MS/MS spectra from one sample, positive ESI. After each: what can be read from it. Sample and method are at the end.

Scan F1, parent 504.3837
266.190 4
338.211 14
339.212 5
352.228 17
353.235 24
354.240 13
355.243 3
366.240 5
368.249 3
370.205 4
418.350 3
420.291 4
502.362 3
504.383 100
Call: Tentative formulas, best first: C34H50NO2+ (score 0.67, explains 68%). Under C34H50NO2+: main product ions: 420.291 C28H38NO2+, 366.240 C24H32NO2+, 354.240 C23H32NO2+, 352.228 C23H30NO2+, 338.211 C22H28NO2+, 266.190 C19H24N+. RT = 7.7 min

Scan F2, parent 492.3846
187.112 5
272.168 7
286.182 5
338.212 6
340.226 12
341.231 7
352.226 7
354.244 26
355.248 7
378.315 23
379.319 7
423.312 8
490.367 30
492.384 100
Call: Tentative formulas, best first: C33H50NO2+ (score 0.49, explains 88%). RT = 7.7 min

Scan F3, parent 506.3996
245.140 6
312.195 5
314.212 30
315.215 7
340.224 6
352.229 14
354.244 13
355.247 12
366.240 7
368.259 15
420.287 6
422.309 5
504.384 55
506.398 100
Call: Tentative formulas, best first: C34H52NO2+ (score 0.52, explains 75%). Under C34H52NO2+: fragment formulas: 420.287 C28H38NO2+, 368.259 C24H34NO2+, 366.240 C24H32NO2+, 354.244 C23H32NO2+, 340.224 C22H30NO2+, 314.212 C20H28NO2+, 312.195 C20H26NO2+. RT = 7.8 min

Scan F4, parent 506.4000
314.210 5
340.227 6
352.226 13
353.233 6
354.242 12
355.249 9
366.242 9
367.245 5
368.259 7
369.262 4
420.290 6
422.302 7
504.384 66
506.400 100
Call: Tentative formulas, best first: C34H52NO2+ (score 0.58, explains 87%). Under C34H52NO2+: assigned ions: 422.302 C28H40NO2+, 420.290 C28H38NO2+, 368.259 C24H34NO2+, 366.242 C24H32NO2+, 354.242 C23H32NO2+, 352.226 C23H30NO2+, 340.227 C22H30NO2+, 314.210 C20H28NO2+. RT = 7.8 min

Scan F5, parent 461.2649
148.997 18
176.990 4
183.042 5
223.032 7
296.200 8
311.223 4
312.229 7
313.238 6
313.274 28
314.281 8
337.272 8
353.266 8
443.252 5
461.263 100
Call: Tentatively CCCCCCCCCCCCCCCC(=O)OCC(O)COP(=O)(O)OCC or a related isomer (C21H43O7P, [M+Na]+). Likely class: Glycerophospholipids. (p = 0.66). RT = 7.8 min.
Candidates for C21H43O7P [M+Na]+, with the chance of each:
  CCCCCCCCCCCCCCCC(=O)OCC(O)COP(=O)(O)OCC (66%)
  not listed (34%)
Peaks:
  461.263: C21H43NaO7P+ (precursor)
  443.252: C21H41NaO6P+ (loss of H2O)
  337.272: C19H38NaO3+
  313.274: C19H37O3+
  313.238: C18H33O4+
  223.032: C5H13NaO6P+
  148.997: C2H7NaO4P+

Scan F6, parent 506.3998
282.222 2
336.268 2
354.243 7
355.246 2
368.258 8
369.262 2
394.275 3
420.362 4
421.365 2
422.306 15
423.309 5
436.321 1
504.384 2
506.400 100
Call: Tentative formulas, best first: C34H52NO2+ (score 0.64, explains 91%). Under C34H52NO2+: peaks explained: 436.321 C29H42NO2+, 422.306 C28H40NO2+, 420.362 C30H46N+, 394.275 C26H36NO2+, 368.258 C24H34NO2+, 354.243 C23H32NO2+, 336.268 C24H34N+, 282.222 C20H28N+. RT = 7.8 min

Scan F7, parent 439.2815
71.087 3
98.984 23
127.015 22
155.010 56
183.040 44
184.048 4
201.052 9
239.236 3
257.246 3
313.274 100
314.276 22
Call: Tentatively CCCCCCCCCCCCCCCC(=O)OCC(O)COP(=O)(O)OCC or a related isomer (C21H43O7P, [M+H]+). (p = 0.69). RT = 7.8 min.
Candidates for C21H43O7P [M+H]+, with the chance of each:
  CCCCCCCCCCCCCCCC(=O)OCC(O)COP(=O)(O)OCC (69%)
  CCCCCCCCCCCCCCCC(=O)OCC(O)COP(=O)(OC)OC (7%)
  not listed (24%)
Peaks:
  313.274: C19H37O3+
  201.052: C5H14O6P+
  183.040: C5H12O5P+
  155.010: C3H8O5P+
  127.015: C2H8O4P+
  98.984: H4O4P+

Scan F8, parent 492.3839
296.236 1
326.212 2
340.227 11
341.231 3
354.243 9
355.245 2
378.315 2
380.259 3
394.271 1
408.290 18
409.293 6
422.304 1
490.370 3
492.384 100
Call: Tentative formulas, best first: C33H50NO2+ (score 0.65, explains 92%). Under C33H50NO2+: assigned ions: 422.304 C28H40NO2+, 408.290 C27H38NO2+, 394.271 C26H36NO2+, 380.259 C25H34NO2+, 378.315 C27H40N+, 354.243 C23H32NO2+, 340.227 C22H30NO2+, 326.212 C21H28NO2+, 296.236 C21H30N+. RT = 7.9 min

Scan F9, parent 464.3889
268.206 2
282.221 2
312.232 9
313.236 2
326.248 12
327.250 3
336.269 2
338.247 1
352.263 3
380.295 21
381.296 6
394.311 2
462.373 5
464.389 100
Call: Likely formula C32H49NO ([M+H]+, ion C32H50NO+). (p = 0.73). RT = 7.9 min.
Peaks:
  464.389: C32H50NO+ (precursor)
  394.311: C27H40NO+ (loss of C5H10)
  380.295: C26H38NO+ (loss of C6H12)
  352.263: C24H34NO+
  338.247: C23H32NO+
  336.269: C24H34N+
  326.248: C22H32NO+
  312.232: C21H30NO+
  282.221: C20H28N+
  268.206: C19H26N+

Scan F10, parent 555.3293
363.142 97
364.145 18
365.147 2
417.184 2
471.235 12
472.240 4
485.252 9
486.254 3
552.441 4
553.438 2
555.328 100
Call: Tentative formulas, best first: C26H52O10P+ (score 0.22, explains 84%); C31H48NaO7+ (score 0.19, explains 81%). RT = 8.1 min

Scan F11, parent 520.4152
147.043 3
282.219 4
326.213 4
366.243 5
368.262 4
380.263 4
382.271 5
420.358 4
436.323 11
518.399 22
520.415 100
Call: Tentative formulas, best first: C35H54NO2+ (score 0.84, explains 83%). Under C35H54NO2+: main product ions: 436.323 C29H42NO2+, 420.358 C30H46N+, 382.271 C25H36NO2+, 366.243 C24H32NO2+, 326.213 C21H28NO2+, 282.219 C20H28N+, 147.043 C9H7O2+. RT = 8.2 min

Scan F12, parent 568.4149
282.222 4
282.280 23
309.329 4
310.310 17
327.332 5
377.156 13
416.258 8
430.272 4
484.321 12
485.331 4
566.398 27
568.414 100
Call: Tentative formulas, best first: C39H54NO2+ (score 0.57, explains 72%). If right, neutral C39H53NO2, [M+H]+. Under C39H54NO2+: peaks explained: 484.321 C33H42NO2+, 430.272 C29H36NO2+, 416.258 C28H34NO2+, 310.310 C20H40NO+, 282.280 C18H36NO+, 282.222 C20H28N+. RT = 8.4 min

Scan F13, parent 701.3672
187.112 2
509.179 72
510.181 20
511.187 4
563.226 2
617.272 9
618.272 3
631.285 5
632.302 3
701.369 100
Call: Tentative formulas, best first: C47H46FN4O+ (score 0.37, explains 100%). RT = 8.6 min

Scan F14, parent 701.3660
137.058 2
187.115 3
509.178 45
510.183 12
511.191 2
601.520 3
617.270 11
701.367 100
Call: Tentative formulas, best first: C41H48F3N4O3+ (score 0.51, explains 91%); C44H47F2N4O2+ (score 0.45, explains 91%). If right, neutral C41H47F3N4O3, [M+H]+. Under C41H48F3N4O3+: fragments: 617.270 C35H36F3N4O3+, 509.178 C27H24F3N4O3+, 187.115 C5H14F3N4+, 137.058 C8H9O2+. RT = 8.6 min

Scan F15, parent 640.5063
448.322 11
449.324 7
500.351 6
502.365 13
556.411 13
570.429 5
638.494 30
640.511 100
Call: Tentative formulas, best first: C44H66NO2+ (score 0.28, explains 100%). RT = 9.4 min

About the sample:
Source given for the study: food metagenome
Acquired on: maXis
Study design: Untargeted LC-MS/MS profiling of many fruit, vegetable and mixed food items from the Global FoodOmics project, each extracted with ethanol. The design is a catalogue of different foods, with blanks and standard mixes.
Preparation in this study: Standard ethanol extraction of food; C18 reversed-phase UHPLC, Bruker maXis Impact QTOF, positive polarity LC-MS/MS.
Extract: ethanol
Method: C18 UHPLC, positive mode, maXis Impact
Material: Lemon_peel
Dataset: GFOP - Food - plate26 fruit/veg mixed
Keywords: GFOP, food, fruit, mixed foods
